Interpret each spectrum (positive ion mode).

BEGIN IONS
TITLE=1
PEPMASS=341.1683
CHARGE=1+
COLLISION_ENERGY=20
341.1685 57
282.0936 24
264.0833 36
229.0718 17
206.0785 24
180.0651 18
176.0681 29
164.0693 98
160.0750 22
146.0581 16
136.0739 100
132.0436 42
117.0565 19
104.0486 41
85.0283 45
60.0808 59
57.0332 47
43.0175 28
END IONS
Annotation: Small ions: 104.0486 C7H6N+, 85.0283 C4H5O2+, 60.0808 C3H10N+, 57.0332 C3H5O+, 43.0175 C2H3O+. Often a marker: 85.0283 (the acylcarnitine marker); isomers are possible. It comes off at 392 s.

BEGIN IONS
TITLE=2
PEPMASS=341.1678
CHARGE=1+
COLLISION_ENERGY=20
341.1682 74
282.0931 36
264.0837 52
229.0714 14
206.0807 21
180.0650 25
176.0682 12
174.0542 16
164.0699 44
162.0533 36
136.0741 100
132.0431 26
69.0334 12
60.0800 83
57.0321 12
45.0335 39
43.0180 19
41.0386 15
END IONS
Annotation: Small ions: 69.0334 C4H5O+, 60.0800 C3H10N+, 45.0335 C2H5O+, 43.0180 C2H3O+, 41.0386 C3H5+. It comes off at 392 s.

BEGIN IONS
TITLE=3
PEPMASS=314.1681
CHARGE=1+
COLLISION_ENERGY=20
197.0898 15 C9H13N2O3+
181.0933 7
169.0958 56 C8H13N2O2+
152.0689 10 C8H10NO2+
142.1031 8
141.1008 77 C7H13N2O+
124.0741 8 C7H10NO+
120.0419 14
116.0637 9
85.0275 14 C4H5O2+
72.0805 21 C4H10N+
70.0641 7 C4H8N+
55.0536 55 C4H7+
46.0644 7 C2H8N+
45.0522 14
44.0497 100 C2H6N+
43.0536 7 C3H7+
43.0178 17 C2H3O+
END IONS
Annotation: Ion formula probably C14H24N3O5+. Estimated probability 0.68. It comes off at 392 s.

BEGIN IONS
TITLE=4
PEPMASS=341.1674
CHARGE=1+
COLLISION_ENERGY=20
341.1668 100 C16H25N2O6+ (precursor)
282.0951 23 C13H16NO6+ (loss of C3H9N)
264.0833 50
229.0708 10 C13H11NO3+•
206.0797 7 C11H12NO3+
180.0634 22 C9H10NO3+
176.0695 9 C10H10NO2+
164.0686 36 C9H10NO2+
162.0532 23 C9H8NO2+
144.1007 9 C7H14NO2+
136.0742 57 C8H10NO+
132.0425 16 C8H6NO+
118.0636 8 C8H8N+
85.0270 14 C4H5O2+
69.0329 9 C4H5O+
60.0800 48 C3H10N+
45.0331 15 C2H5O+
43.0171 13 C2H3O+
END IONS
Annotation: Ion formula probably C16H25N2O6+. Estimated probability 0.61. It comes off at 392 s.

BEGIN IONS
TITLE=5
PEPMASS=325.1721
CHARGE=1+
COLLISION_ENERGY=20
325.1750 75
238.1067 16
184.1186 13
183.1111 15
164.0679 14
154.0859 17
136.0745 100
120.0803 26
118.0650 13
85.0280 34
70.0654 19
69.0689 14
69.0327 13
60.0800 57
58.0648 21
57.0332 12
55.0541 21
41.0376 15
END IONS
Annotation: Small ions: 120.0803 C8H10N+, 85.0280 C4H5O2+, 69.0689 C5H9+, 69.0327 C4H5O+, 60.0800 C3H10N+, 58.0648 C3H8N+, 57.0332 C3H5O+, 55.0541 C4H7+. Often a marker: 120.0803 (phenylalanine immonium), 85.0280 (the acylcarnitine marker); isomers are possible. Tentative formulas, best first: C16H25N2O5+ 0.13. It comes off at 392 s.

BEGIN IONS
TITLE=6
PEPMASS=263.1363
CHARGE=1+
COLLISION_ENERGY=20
120.0791 9 C8H10N+
116.0688 6 C5H10NO2+
70.0646 100 C4H8N+
END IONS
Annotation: Tentatively Prolylyphenylalanine, O=C(O)C(Cc1ccccc1)NC(=O)C1CCCN1 or a related isomer (C14H18N2O3, [M+H]+). Class: Carboxylic acids and derivatives. Estimated probability 0.58. It comes off at 393 s.
Candidates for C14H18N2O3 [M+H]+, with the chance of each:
- 0.58 Prolylyphenylalanine, O=C(O)C(Cc1ccccc1)NC(=O)C1CCCN1
- 0.42 other

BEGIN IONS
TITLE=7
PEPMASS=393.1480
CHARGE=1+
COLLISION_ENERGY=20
393.1497 36 C16H21N6O6+ (precursor)
300.1064 54 C14H14N5O3+ (loss of C2H7NO3)
246.0967 9 C11H12N5O2+
241.0877 13
240.0865 21 C12H10N5O+
230.1024 12 C11H12N5O+
226.0703 10
225.0629 16 C11H7N5O+•
218.1153 9 C13H16NO2+
218.1038 25 C12H14N2O2+•
218.0788 9 C12H12NO3+
217.0908 11
216.0865 100 C10H10N5O+
204.0851 9 C8H14NO5+
201.0648 10 C11H9N2O2+
72.0806 13 C4H10N+
71.0686 10
44.0499 12 C2H6N+
END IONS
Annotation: Ion formula probably C16H21N6O6+. Estimated probability 0.57. It comes off at 393 s.
Candidates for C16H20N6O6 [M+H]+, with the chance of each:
- 0.30 COC(=O)NC(C(=O)OC)C(O)Cc1c(C)nc2n(C)c3nc[nH]c3c(=O)n12
- 0.70 other

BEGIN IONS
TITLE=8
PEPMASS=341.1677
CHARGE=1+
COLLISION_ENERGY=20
341.1669 100 C16H25N2O6+ (precursor)
282.0948 15 C13H16NO6+ (loss of C3H9N)
265.0883 7
264.0840 79 C13H14NO5+ (loss of C3H11NO)
238.1032 7
180.0636 19 C9H10NO3+
174.0908 4 C11H12NO+
164.0686 13 C9H10NO2+
162.0535 17 C9H8NO2+
144.1007 11 C7H14NO2+
137.0765 7
136.0745 82 C8H10NO+
135.0682 4
133.0508 5
118.0641 12 C8H8N+
117.0566 4
85.0279 4 C4H5O2+
60.0808 41 C3H10N+
END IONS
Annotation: Ion formula probably C16H25N2O6+. Estimated probability 0.61. It comes off at 393 s.

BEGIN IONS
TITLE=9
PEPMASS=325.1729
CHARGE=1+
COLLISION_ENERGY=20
325.1746 100 C16H25N2O5+ (precursor)
238.1070 16
183.1133 14
151.0755 12
144.1005 25 C7H14NO2+
136.0748 92 C8H10NO+
123.0430 16 C7H7O2+
120.0797 29 C8H10N+
118.0644 21 C8H8N+
85.0295 13
69.0322 16 C4H5O+
60.0803 61 C3H10N+
58.0654 19 C3H8N+
55.0172 17 C3H3O+
45.0336 17 C2H5O+
44.0495 18 C2H6N+
43.0181 28 C2H3O+
41.0386 14 C3H5+
END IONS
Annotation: Ion formula probably C16H25N2O5+. The call may need more than this one scan. Estimated probability 0.66. It comes off at 393 s.

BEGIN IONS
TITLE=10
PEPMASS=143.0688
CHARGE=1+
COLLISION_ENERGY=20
128.9606 3
116.0571 17
116.0477 44
100.0183 18
89.0383 100 C7H5+ (loss of 3 H2O)
63.0347 15
63.0223 95 C5H3+ (loss of C2H8O3)
62.0146 27
61.0078 15
53.0378 52 C4H5+ (loss of C3H6O3)
51.0230 43 C4H3+ (loss of C3H8O3)
43.0538 25 C3H7+
43.0174 17 C2H3O+
END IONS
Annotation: Ion formula probably C7H11O3+. Estimated probability 0.61. It comes off at 394 s.

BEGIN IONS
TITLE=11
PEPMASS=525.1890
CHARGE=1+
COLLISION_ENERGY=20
525.1924 6 C21H29N6O10+ (precursor)
395.1542 5
394.1505 26
393.1477 100
375.1399 13
361.1239 16
300.1063 42
272.1107 13 C12H18NO6+
268.0794 10 C12H14NO6+
258.0975 7 C12H12N5O2+
246.0945 10
240.0855 42
230.0979 8
218.1044 6
217.0899 10
216.0855 97
133.0514 5
55.0176 12 C3H3O+
END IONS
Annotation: [M+H]+ of C21H28N6O10; best candidate, uncertain: COC(=O)NC(C(=O)OC)C(O)Cc1c(C)nc2n(C)c3c(ncn3C3OC(CO)C(O)C3O)c(=O)n12. Estimated probability 0.55. It comes off at 394 s.
Candidates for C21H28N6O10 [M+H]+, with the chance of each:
- 0.55 COC(=O)NC(C(=O)OC)C(O)Cc1c(C)nc2n(C)c3c(ncn3C3OC(CO)C(O)C3O)c(=O)n12
- 0.45 other

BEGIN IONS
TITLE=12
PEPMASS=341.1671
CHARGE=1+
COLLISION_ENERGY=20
341.1674 100 C16H25N2O6+ (precursor)
282.0952 13 C13H16NO6+ (loss of C3H9N)
265.0850 5
264.0838 48 C13H14NO5+ (loss of C3H11NO)
238.1085 3
180.0635 18 C9H10NO3+
164.0690 12 C9H10NO2+
163.0573 3
162.0528 22 C9H8NO2+
144.1004 8 C7H14NO2+
137.0781 6
136.0743 75 C8H10NO+
132.0439 5 C8H6NO+
118.0638 5 C8H8N+
85.0271 5 C4H5O2+
60.0801 39 C3H10N+
57.0327 3
45.0331 4 C2H5O+
END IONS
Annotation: Ion formula probably C16H25N2O6+. Estimated probability 0.61. It comes off at 394 s.

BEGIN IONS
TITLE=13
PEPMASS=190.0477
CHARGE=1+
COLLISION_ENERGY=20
190.0481 19 C10H8NO3+ (precursor)
163.0558 20
162.0530 100 C9H8NO2+ (loss of CO)
147.0814 4
145.0489 5
144.0793 4
144.0430 64 C9H6NO+ (loss of CH2O2)
124.0180 5
116.0488 18 C8H6N+ (loss of C2H2O3)
115.0503 5
90.9353 5
89.0477 5
89.0371 30 C7H5+
72.0797 6
63.0240 4
51.0230 6 C4H3+
44.0493 4
41.0379 5
END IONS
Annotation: Likely formula C10H7NO3 ([M+H]+, ion C10H8NO3+). This scan alone may not settle the call. Estimated probability 0.93. It comes off at 394 s.
Candidates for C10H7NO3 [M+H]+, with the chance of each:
- 0.30 Kynurenic acid, O=C(O)c1cc(=O)c2ccccc2[nH]1
- 0.13 8-hydroxy-2-quinolinecarboxylic acid, O=C(O)c1ccc2cccc(O)c2n1
- 0.07 7-oxo-6H-quinoline-2-carboxylic acid, O=C1C=c2nc(C(=O)O)ccc2=CC1
- 0.50 other

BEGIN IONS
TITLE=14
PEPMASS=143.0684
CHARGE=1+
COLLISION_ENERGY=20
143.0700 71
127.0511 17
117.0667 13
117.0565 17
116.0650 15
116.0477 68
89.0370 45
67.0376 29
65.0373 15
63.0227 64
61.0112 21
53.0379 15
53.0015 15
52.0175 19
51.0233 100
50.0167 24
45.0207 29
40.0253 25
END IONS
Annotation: Ion formula C7H11O3+; adduct and structure open. This scan alone may not settle the call. It comes off at 394 s.

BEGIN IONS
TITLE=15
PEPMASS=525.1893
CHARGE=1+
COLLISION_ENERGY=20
394.1509 12
393.1478 100
375.1392 14 C16H19N6O5+
361.1229 20 C15H17N6O5+
338.0818 5
301.1078 5
300.1074 47 C14H14N5O3+
272.1126 4 C13H14N5O2+
258.0970 7 C12H12N5O2+
240.0862 39 C12H10N5O+
217.0903 10
216.0857 79
204.0856 7
73.0302 4
70.0638 5 C4H8N+
57.0331 5 C3H5O+
45.0329 5 C2H5O+
43.0175 5 C2H3O+
END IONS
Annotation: [M+H]+ of C21H28N6O10; best candidate, uncertain: COC(=O)NC(C(=O)OC)C(O)Cc1c(C)nc2n(C)c3c(ncn3C3OC(CO)C(O)C3O)c(=O)n12. Estimated probability 0.56. It comes off at 394 s.
Candidates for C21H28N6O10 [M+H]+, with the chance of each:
- 0.56 COC(=O)NC(C(=O)OC)C(O)Cc1c(C)nc2n(C)c3c(ncn3C3OC(CO)C(O)C3O)c(=O)n12
- 0.44 other

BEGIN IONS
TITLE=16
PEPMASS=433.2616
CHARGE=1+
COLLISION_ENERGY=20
433.2643 21 C19H37N4O7+ (precursor)
397.2391 23
320.1787 32 C13H26N3O6+
284.1562 33
263.1347 16
257.1618 18
219.1317 74 C9H19N2O4+
215.1376 43 C10H19N2O3+
197.1245 13
189.0844 14
187.1408 17
161.0903 18 C6H13N2O3+
125.0694 14 C6H9N2O+
86.0957 16 C5H12N+
74.0590 14 C3H8NO+
69.0687 30 C5H9+
61.0394 100
44.0501 27 C2H6N+
END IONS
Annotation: Ion formula probably C19H37N4O7+. Estimated probability 0.57. It comes off at 394 s.

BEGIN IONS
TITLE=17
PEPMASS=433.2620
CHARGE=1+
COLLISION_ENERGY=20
433.2596 43 C19H37N4O7+ (precursor)
321.1833 44
320.1787 100 C13H26N3O6+
302.1665 26
284.1587 97 C13H22N3O4+
219.1303 62
215.1372 39 C10H19N2O3+
197.1276 26 C10H17N2O2+
161.0913 36 C6H13N2O3+
132.0995 50
74.0593 31 C3H8NO+
70.0657 35
69.0687 36 C5H9+
61.0392 49
60.0430 52
58.0640 30 C3H8N+
44.0497 43 C2H6N+
43.0174 38 C2H3O+
END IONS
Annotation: Ion formula probably C19H37N4O7+. This scan alone may not settle the call. Estimated probability 0.71. It comes off at 395 s.

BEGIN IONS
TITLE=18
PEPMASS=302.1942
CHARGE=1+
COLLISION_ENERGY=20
302.1938 100 C15H28NO5+ (precursor)
244.0262 12
172.0408 11
141.0903 10 C8H13O2+
137.9995 21
99.0800 19 C6H11O+
85.0276 11 C4H5O2+
82.0759 11
81.0691 20 C6H9+
67.0538 26 C5H7+
60.0806 65 C3H10N+
58.9937 14
57.0702 16 C4H9+
55.0540 15 C4H7+
55.0172 13 C3H3O+
53.0385 15 C4H5+
43.0544 23 C3H7+
43.0171 38 C2H3O+
END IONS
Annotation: Likely formula C15H27NO5 ([M+H]+, ion C15H28NO5+). This scan alone may not settle the call. Estimated probability 0.76. It comes off at 395 s.

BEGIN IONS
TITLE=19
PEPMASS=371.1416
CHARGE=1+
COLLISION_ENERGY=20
371.1421 16 C16H23N2O8+ (precursor)
221.0959 11
196.1141 18
196.0958 15 C10H14NO3+
196.0419 11
195.1110 100 C10H15N2O2+
194.0546 11
178.0834 10
177.1004 43 C10H13N2O+
150.1086 9
149.1057 99 C9H13N2+
147.0903 14 C9H11N2+
136.0970 10
123.0905 26 C7H11N2+
70.0652 26 C4H8N+
59.0481 19 C3H7O+
45.0328 14 C2H5O+
43.0535 16 C3H7+
END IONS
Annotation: Ion formula probably C16H23N2O8+. Estimated probability 0.54. It comes off at 395 s.

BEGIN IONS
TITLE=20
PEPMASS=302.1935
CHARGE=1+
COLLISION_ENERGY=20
302.1938 100 C15H28NO5+ (precursor)
261.0877 17
244.0237 23
243.1250 32
193.0727 14
186.0553 17
159.0895 19
141.0897 16 C8H13O2+
114.0556 20
85.0638 15 C5H9O+
85.0284 18 C4H5O2+
81.0778 21
79.0527 15 C6H7+
60.0802 50 C3H10N+
57.0699 20 C4H9+
55.0535 49 C4H7+
43.0175 76 C2H3O+
41.0381 18 C3H5+
END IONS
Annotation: Ion formula probably C15H28NO5+. Estimated probability 0.69. It comes off at 395 s.

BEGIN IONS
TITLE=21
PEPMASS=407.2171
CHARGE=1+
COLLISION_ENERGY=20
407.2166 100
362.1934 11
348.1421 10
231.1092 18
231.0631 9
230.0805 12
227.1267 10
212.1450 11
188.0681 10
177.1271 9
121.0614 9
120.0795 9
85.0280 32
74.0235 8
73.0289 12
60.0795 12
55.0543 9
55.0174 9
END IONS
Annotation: Small ions: 120.0795 C8H10N+, 85.0280 C4H5O2+, 74.0235 C2H4NO2+, 55.0543 C4H7+, 55.0174 C3H3O+. Often a marker: 120.0795 (phenylalanine immonium), 85.0280 (the acylcarnitine marker); isomers are possible. It comes off at 395 s.

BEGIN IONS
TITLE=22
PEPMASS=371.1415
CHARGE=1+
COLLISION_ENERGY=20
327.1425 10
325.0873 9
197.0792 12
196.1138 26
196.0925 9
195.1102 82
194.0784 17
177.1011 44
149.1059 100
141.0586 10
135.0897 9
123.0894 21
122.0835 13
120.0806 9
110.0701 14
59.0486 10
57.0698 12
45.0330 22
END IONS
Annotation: Small ions: 149.1059 C9H13N2+, 110.0701 C5H8N3+, 59.0486 C3H7O+, 57.0698 C4H9+, 45.0330 C2H5O+. It comes off at 395 s.

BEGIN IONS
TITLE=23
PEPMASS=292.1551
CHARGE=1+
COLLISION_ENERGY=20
292.1564 82 C13H26NO4S+ (precursor)
233.0852 7
185.0801 16 C9H13O4+
144.1018 11 C7H14NO2+
122.0267 7 C3H8NO2S+
89.0410 100 C4H9S+
84.0807 12 C5H10N+
74.9894 7 C2H3OS+
60.0803 74 C3H10N+
58.9941 9 C2H3S+
55.0550 12
49.0108 61 CH5S+
46.9667 7
44.0496 8 C2H6N+
43.0540 11 C3H7+
43.0176 18 C2H3O+
42.0341 9 C2H4N+
41.0390 21 C3H5+
END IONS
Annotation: Likely formula C13H26NO4S ([M]+, ion C13H26NO4S+). Class: Fatty Acyls. Estimated probability 0.82. It comes off at 396 s.

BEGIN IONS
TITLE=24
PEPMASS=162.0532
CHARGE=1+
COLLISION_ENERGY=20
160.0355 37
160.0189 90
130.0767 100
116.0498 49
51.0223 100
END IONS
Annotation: Ion formula probably C9H8NO2+. It comes off at 396 s.

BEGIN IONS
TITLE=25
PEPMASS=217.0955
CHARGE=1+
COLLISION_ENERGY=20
172.0773 10
171.0170 10
154.0633 11 C11H8N+ (loss of CH5NO2)
146.0860 9
145.0848 13
144.0803 100 C10H10N+ (loss of C2H3NO2)
143.0717 32 C10H9N+•
128.0462 10
124.0758 11
117.0667 12
115.0530 25 C9H7+
79.0624 15
71.0488 9 C4H7O+
53.0640 10
53.0370 12
53.0173 12
43.0174 10 C2H3O+
41.0389 11 C3H5+
END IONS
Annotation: Ion formula probably C12H13N2O2+. Estimated probability 0.66. It comes off at 396 s.

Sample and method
Species: Homo sapiens
Instrument: Bruker TIMS tof MS
Preparation in this study: Urine centrifuged, passed through 10 kDa FASP membrane (filtrate and residue collected) or left untreated, water-diluted; reversed-phase C18 LC, Bruker timsTOF/QTOF, positive mode, auto-MS/MS.
Material: urine
Extract: FASP residue (concentrate)
This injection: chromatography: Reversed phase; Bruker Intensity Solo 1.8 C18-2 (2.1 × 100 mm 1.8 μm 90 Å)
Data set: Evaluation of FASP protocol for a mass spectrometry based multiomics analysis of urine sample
